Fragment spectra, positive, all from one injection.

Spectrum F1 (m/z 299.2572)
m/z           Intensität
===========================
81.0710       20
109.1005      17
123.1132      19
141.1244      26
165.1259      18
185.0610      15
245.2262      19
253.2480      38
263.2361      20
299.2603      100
Tentative composition C18H35O3+. It comes off at 391 s.

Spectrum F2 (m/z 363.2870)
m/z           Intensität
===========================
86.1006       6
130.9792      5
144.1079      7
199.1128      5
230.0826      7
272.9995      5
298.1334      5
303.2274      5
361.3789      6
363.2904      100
Ion formula C21H40NaO3+; adduct and structure open. This ion alone may not settle the call. It comes off at 392 s.

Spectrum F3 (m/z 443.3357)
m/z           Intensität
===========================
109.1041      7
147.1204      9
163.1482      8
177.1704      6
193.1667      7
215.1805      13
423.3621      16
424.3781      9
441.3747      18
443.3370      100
Tentative composition C23H48NaO6+. This ion alone may not settle the call. It comes off at 393 s.

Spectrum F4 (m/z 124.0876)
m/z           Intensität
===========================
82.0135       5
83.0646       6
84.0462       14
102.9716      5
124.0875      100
Tentative composition C6H10N3+. A better scan would help confirm this. It comes off at 395 s.

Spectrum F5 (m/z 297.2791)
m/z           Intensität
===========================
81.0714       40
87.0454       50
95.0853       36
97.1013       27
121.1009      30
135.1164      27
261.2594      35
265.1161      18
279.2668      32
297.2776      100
Peaks explained: 261.2594 C19H33+, 95.0853 C7H11+, 87.0454 C4H7O2+. Ion formula C19H37O2+; adduct and structure open. It comes off at 396 s.

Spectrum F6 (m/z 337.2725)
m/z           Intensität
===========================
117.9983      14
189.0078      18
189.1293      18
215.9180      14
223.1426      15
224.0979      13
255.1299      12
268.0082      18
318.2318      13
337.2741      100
Tentative composition C21H37O3+. A better scan would help confirm this. It comes off at 397 s.

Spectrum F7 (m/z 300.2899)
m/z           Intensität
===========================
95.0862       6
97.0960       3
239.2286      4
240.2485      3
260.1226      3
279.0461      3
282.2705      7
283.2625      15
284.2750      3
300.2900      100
Fragments: 283.2625 C18H35O2+, 95.0862 C7H11+. Ion formula C18H38NO2+; adduct and structure open. It comes off at 398 s.

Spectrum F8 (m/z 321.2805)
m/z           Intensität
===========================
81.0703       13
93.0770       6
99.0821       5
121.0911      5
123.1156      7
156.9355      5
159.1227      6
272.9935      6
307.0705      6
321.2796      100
Tentatively pregnanediol, CC(O)C1CCC2C3CCC4CC(O)CCC4(C)C3CCC12C (C21H36O2, [M+H]+). It comes off at 400 s.

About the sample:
Sample origin: Homo sapiens
Instrument: impact
Study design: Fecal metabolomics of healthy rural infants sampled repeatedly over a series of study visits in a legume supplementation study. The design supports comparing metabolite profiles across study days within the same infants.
Run details: method: C18 reverse phase, ESI positive, Maxis Impact HD; time: day 24; extract: ethanol-water (9:1); clinical group: healthy; material: feces
Study: Malawi Legume Study
Keywords: Stool, metabolomics
MassIVE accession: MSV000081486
